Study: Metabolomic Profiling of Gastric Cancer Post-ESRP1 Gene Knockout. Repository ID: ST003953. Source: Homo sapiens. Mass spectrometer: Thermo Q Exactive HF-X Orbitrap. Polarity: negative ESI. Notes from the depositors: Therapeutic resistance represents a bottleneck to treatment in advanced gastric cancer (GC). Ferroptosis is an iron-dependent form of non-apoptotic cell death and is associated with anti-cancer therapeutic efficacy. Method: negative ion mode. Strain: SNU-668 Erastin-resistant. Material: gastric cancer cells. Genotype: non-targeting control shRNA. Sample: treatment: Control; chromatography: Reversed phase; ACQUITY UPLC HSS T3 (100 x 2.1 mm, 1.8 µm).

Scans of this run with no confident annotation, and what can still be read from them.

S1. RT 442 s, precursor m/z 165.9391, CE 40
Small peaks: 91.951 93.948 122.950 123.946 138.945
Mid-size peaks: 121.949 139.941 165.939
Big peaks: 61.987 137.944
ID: Reads as inorganic or metal-containing ion.

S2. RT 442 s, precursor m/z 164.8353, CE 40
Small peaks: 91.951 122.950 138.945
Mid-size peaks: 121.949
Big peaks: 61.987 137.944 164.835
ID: Reads as inorganic or metal-containing ion.

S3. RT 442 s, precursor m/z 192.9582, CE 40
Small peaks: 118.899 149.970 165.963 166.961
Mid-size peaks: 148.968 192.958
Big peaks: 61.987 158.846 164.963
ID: Reads as inorganic or metal-containing ion.

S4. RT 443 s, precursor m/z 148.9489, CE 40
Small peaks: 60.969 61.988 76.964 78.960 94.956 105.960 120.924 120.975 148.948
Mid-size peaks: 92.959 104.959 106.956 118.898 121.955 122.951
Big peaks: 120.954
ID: Reads as inorganic or metal-containing ion.

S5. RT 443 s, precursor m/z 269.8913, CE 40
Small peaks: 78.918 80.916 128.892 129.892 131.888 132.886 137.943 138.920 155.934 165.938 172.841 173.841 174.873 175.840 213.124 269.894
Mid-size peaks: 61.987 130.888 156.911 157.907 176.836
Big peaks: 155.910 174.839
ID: Reads as inorganic or metal-containing ion.

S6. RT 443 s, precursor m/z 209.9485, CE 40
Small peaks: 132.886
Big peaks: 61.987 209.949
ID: Reads as inorganic or metal-containing ion. This scan alone may not settle the call.

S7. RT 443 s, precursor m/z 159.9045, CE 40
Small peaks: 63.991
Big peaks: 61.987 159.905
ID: Reads as inorganic or metal-containing ion.

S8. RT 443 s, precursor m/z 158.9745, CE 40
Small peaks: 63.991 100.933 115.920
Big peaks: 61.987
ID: Reads as inorganic or metal-containing ion. The spectrum may be mixed.

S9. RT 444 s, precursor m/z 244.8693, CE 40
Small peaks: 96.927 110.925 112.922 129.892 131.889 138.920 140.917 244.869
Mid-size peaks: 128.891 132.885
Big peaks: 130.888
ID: Reads as inorganic or metal-containing ion.

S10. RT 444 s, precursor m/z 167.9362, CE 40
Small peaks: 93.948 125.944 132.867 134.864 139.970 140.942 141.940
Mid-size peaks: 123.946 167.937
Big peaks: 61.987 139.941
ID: Reads as inorganic or metal-containing ion.

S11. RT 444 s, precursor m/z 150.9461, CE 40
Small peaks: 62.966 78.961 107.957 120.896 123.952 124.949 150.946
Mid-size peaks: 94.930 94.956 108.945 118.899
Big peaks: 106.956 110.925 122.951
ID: Reads as inorganic or metal-containing ion.

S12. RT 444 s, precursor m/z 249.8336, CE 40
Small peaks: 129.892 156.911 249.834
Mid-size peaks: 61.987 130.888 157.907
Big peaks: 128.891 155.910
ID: Reads as inorganic or metal-containing ion.

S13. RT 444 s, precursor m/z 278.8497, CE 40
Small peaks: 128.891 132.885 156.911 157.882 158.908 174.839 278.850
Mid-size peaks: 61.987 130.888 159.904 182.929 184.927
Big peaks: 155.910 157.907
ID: Reads as inorganic or metal-containing ion.

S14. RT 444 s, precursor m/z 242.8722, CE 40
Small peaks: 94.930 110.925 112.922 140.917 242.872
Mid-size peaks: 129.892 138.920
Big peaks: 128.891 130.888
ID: Reads as inorganic or metal-containing ion.

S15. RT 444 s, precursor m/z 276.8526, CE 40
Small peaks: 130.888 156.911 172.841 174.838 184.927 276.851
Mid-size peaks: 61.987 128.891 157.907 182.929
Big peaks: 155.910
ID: Reads as inorganic or metal-containing ion.

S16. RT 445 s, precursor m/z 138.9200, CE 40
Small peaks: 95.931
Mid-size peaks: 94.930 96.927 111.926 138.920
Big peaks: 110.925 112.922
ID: Reads as inorganic or metal-containing ion.

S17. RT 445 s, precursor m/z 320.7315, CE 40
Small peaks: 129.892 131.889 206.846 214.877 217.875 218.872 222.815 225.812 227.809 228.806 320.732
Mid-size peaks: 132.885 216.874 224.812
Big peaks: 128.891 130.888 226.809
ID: Reads as inorganic or metal-containing ion.

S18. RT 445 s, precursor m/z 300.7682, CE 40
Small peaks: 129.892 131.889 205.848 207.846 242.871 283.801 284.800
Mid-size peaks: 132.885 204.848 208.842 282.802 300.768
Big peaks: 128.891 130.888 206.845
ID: Reads as inorganic or metal-containing ion.

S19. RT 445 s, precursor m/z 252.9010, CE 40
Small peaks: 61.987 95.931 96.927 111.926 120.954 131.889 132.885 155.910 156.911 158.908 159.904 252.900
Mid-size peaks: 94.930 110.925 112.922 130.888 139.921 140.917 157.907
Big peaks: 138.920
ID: Reads as inorganic or metal-containing ion.
